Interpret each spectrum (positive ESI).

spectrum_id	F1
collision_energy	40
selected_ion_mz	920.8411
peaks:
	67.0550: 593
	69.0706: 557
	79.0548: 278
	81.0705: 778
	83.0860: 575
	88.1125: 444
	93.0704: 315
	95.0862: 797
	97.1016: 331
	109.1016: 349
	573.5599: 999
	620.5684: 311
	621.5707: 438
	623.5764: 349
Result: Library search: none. No formula scored well. Small ions: 109.1016 C8H13+, 97.1016 C7H13+, 95.0862 C7H11+, 88.1125 C5H14N+, 83.0860 C6H11+, 81.0705 C6H9+, 69.0706 C5H9+, 67.0550 C5H7+. The spectrum may be mixed. RT 1000 s.

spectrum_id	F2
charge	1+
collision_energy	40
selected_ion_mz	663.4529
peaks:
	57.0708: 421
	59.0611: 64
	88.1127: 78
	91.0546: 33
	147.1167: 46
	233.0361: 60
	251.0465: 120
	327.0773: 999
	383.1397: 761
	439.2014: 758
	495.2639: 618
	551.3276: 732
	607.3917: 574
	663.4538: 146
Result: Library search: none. No formula scored well. Losses from the precursor: C4H8 to 607.3917. Small ions: 88.1127 C5H14N+, 59.0611 C2H7N2+, 57.0708 C4H9+. RT 998 s.

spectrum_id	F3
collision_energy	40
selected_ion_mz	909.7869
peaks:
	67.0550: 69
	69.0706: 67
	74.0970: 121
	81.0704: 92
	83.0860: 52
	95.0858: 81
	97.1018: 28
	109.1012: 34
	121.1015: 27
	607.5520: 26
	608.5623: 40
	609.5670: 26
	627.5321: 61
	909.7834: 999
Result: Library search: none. No formula scored well. Small ions: 109.1012 C8H13+, 97.1018 C7H13+, 95.0858 C7H11+, 83.0860 C6H11+, 81.0704 C6H9+, 74.0970 C4H12N+, 69.0706 C5H9+, 67.0550 C5H7+. RT 997 s.

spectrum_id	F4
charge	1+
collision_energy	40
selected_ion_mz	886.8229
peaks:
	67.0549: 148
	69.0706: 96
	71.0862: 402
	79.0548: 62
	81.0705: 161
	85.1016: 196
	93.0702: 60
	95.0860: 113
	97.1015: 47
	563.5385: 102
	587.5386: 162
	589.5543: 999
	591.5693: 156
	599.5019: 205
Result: Tentative composition C57H108NO5+. RT 995 s.

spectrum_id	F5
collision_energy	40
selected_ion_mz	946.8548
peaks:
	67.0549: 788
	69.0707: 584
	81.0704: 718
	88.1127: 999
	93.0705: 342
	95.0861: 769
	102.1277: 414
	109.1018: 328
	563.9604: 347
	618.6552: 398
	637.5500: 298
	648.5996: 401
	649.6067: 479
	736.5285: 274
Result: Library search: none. No formula scored well. Small ions: 109.1018 C8H13+, 102.1277 C6H16N+, 95.0861 C7H11+, 93.0705 C7H9+, 88.1127 C5H14N+, 81.0704 C6H9+, 69.0707 C5H9+, 67.0549 C5H7+. The spectrum may be mixed. RT 1000 s.

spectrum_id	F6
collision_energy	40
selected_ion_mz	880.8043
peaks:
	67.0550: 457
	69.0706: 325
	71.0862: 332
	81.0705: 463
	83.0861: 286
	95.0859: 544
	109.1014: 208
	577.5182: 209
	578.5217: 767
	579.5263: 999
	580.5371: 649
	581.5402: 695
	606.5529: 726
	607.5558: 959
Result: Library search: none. No formula scored well. Small ions: 109.1014 C8H13+, 95.0859 C7H11+, 83.0861 C6H11+, 81.0705 C6H9+, 71.0862 C5H11+, 69.0706 C5H9+, 67.0550 C5H7+. The spectrum may be mixed. RT 998 s.

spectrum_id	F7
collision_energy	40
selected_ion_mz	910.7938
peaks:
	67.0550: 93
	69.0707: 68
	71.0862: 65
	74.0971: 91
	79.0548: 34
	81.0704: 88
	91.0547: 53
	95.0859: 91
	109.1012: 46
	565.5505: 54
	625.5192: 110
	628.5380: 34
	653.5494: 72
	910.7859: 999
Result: Tentative composition C57H106NaO6+. The spectrum may be mixed. RT 998 s.

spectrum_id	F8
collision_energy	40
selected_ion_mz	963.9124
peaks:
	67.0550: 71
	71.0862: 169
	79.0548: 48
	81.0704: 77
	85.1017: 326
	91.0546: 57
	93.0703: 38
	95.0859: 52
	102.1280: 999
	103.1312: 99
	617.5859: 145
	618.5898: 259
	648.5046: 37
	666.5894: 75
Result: Ion formula C61H120NO6+; adduct and structure open. Likely class: Glycerolipids. What was isolated is the M+1 isotope of that ion. The spectrum may be mixed. RT 997 s.

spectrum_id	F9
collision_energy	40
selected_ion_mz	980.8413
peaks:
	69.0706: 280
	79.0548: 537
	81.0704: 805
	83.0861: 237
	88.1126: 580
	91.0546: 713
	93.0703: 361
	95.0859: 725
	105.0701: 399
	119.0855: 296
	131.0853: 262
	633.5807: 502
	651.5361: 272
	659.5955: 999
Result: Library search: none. No formula scored well. Small ions: 119.0855 C9H11+, 105.0701 C8H9+, 95.0859 C7H11+, 93.0703 C7H9+, 91.0546 C7H7+, 88.1126 C5H14N+, 81.0704 C6H9+, 79.0548 C6H7+. The spectrum may be mixed. RT 996 s.

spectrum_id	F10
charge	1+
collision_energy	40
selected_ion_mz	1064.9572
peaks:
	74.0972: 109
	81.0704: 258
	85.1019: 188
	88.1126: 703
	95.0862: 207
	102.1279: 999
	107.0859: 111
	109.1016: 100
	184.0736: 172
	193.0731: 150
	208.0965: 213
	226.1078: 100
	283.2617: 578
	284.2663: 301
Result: Tentative composition C69H126NO6+. RT 996 s.

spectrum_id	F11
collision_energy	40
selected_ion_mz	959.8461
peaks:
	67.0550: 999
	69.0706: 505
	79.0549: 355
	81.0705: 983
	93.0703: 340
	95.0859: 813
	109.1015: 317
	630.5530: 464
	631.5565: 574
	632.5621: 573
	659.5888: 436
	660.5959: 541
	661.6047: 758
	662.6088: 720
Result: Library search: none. No formula scored well. Small ions: 109.1015 C8H13+, 95.0859 C7H11+, 93.0703 C7H9+, 81.0705 C6H9+, 79.0549 C6H7+, 69.0706 C5H9+, 67.0550 C5H7+. The spectrum may be mixed. RT 1000 s.

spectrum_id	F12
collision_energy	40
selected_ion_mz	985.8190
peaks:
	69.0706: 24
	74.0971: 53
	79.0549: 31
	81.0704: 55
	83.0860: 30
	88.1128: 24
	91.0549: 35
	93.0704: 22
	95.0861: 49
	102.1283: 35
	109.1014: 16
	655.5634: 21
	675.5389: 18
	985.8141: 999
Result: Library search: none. No formula scored well. Small ions: 102.1283 C6H16N+, 95.0861 C7H11+, 91.0549 C7H7+, 88.1128 C5H14N+, 83.0860 C6H11+, 81.0704 C6H9+, 79.0549 C6H7+, 74.0971 C4H12N+. The spectrum may be mixed. RT 994 s.

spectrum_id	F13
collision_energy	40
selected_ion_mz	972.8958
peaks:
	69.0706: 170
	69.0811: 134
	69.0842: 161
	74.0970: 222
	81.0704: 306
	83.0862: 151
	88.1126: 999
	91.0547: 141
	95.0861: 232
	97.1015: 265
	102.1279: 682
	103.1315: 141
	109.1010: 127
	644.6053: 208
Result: Tentative composition C62H118NO6+. A better scan would help confirm this. RT 996 s.

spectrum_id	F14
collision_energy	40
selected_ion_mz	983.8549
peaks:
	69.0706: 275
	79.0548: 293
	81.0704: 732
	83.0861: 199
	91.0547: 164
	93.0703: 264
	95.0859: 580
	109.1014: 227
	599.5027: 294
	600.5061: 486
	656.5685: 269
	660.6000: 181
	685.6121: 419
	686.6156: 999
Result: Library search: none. No formula scored well. Small ions: 109.1014 C8H13+, 95.0859 C7H11+, 93.0703 C7H9+, 91.0547 C7H7+, 83.0861 C6H11+, 81.0704 C6H9+, 79.0548 C6H7+, 69.0706 C5H9+. The spectrum may be mixed. RT 1000 s.

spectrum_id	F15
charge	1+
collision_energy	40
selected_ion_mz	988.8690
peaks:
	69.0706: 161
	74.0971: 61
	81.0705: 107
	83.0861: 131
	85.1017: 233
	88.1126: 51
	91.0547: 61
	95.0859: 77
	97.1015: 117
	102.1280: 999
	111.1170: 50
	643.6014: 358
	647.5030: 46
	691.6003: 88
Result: Fragments: 643.6014 C43H79O3+, 85.1017 C6H13+, 69.0706 C5H9+. Tentative composition C65H114NO5+. RT 995 s.

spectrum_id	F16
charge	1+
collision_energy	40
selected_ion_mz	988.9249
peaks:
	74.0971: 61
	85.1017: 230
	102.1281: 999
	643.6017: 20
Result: Tentative composition C63H122NO6+. Likely class: Glycerolipids. RT 999 s.

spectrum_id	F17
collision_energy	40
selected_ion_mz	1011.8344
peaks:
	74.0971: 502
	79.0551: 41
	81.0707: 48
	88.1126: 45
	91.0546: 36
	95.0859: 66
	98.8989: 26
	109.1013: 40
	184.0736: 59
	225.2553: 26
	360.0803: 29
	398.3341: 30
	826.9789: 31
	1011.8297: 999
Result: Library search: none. No formula scored well. Small ions: 109.1013 C8H13+, 95.0859 C7H11+, 91.0546 C7H7+, 88.1126 C5H14N+, 81.0707 C6H9+, 79.0551 C6H7+, 74.0971 C4H12N+. RT 994 s.

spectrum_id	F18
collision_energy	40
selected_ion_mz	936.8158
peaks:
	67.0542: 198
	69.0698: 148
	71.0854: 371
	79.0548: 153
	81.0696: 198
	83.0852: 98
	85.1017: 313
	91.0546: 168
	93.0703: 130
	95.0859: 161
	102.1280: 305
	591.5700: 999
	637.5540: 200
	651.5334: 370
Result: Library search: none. No formula scored well. Small ions: 102.1280 C6H16N+, 95.0859 C7H11+, 91.0546 C7H7+, 85.1017 C6H13+, 81.0696 C6H9+, 79.0548 C6H7+, 71.0854 C5H11+, 67.0542 C5H7+. The spectrum may be mixed. RT 996 s.

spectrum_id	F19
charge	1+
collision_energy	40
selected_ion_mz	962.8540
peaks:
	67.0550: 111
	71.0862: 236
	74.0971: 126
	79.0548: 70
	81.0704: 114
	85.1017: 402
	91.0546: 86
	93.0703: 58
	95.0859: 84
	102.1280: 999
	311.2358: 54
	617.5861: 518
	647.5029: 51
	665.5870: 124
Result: Fragment formulas: 617.5861 C41H77O3+, 85.1017 C6H13+. Tentative composition C63H112NO5+. RT 996 s.

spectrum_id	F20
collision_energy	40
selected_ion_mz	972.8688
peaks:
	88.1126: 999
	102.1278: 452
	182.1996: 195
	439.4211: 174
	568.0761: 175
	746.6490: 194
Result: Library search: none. No formula scored well. Small ions: 102.1278 C6H16N+, 88.1126 C5H14N+. The spectrum may be mixed. RT 1000 s.

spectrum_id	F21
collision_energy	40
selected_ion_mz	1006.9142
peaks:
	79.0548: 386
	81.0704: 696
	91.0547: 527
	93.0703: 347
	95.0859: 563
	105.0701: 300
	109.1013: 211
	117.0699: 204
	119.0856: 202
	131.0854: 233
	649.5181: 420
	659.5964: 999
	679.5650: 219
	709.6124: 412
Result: Tentative composition C66H120NO5+. Another ion of the same compound would help confirm this. The spectrum may be mixed. RT 996 s.

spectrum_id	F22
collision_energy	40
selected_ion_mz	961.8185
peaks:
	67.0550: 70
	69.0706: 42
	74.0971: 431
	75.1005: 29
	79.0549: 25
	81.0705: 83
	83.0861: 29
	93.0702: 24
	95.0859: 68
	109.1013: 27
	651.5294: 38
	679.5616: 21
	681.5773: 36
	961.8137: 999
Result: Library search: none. No formula scored well. Small ions: 109.1013 C8H13+, 95.0859 C7H11+, 83.0861 C6H11+, 81.0705 C6H9+, 79.0549 C6H7+, 74.0971 C4H12N+, 69.0706 C5H9+, 67.0550 C5H7+. The spectrum may be mixed. RT 998 s.

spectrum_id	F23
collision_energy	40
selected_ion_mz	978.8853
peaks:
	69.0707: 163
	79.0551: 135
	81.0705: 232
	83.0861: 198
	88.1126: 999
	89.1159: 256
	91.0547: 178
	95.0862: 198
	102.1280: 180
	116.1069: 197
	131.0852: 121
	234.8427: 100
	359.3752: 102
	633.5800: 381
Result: Tentative composition C64H116NO5+. Another ion of the same compound would help confirm this. RT 996 s.

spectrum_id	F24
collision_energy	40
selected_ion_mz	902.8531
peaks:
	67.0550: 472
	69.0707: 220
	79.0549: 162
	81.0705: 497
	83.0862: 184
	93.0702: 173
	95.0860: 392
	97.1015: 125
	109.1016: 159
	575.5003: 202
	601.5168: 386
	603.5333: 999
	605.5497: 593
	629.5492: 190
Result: Tentative composition C58H112NO5+. The spectrum may be mixed. RT 994 s.

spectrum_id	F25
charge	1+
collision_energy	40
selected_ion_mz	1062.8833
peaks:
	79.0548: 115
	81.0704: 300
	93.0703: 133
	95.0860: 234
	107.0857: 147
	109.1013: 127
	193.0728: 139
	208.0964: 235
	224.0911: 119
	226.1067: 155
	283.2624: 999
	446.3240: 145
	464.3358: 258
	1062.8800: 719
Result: Tentative composition C66H121KNO6+. Another ion of the same compound would help confirm this. RT 998 s.

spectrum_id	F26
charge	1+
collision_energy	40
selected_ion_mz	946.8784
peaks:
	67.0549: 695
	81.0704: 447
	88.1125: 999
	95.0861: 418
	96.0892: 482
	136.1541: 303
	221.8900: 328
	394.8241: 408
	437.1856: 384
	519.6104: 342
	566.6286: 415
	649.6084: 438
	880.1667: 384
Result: Fragment formulas: 95.0861 C7H11+, 81.0704 C6H9+, 67.0549 C5H7+. Tentative composition C60H116NO6+. RT 999 s.

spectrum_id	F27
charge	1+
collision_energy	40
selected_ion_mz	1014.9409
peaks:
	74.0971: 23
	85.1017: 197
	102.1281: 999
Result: Tentative composition C65H124NO6+. Likely class: Glycerolipids. RT 999 s.

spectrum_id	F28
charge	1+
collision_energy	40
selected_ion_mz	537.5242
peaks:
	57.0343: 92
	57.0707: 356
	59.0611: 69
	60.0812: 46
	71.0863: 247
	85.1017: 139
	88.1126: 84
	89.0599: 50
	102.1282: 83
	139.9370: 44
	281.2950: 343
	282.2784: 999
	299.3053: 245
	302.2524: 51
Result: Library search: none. No formula scored well. Small ions: 102.1282 C6H16N+, 89.0599 C4H9O2+, 88.1126 C5H14N+, 85.1017 C6H13+, 71.0863 C5H11+, 59.0611 C2H7N2+, 57.0707 C4H9+, 57.0343 C3H5O+. RT 994 s.

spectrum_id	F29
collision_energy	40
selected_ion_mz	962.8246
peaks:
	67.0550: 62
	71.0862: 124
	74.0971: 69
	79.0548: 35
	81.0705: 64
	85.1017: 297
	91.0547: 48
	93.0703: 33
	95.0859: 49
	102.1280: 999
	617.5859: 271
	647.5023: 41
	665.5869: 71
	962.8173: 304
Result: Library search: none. No formula scored well. Small ions: 102.1280 C6H16N+, 85.1017 C6H13+, 81.0705 C6H9+, 74.0971 C4H12N+, 71.0862 C5H11+, 67.0550 C5H7+. The spectrum may be mixed. RT 998 s.

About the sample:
Organism or sample type: Mus musculus
Instrument: Thermo Q Exactive Plus Orbitrap
Study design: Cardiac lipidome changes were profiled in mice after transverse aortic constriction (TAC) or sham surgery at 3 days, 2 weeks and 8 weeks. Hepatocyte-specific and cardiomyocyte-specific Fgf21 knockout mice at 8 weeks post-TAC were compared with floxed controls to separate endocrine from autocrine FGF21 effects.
Treatment: sham surgery (control)
Time: 2 weeks post-surgery
Method: positive ion mode, reversed phase C18
Genotype: Fgf21 floxed control (wild type)
Material: heart
Dataset: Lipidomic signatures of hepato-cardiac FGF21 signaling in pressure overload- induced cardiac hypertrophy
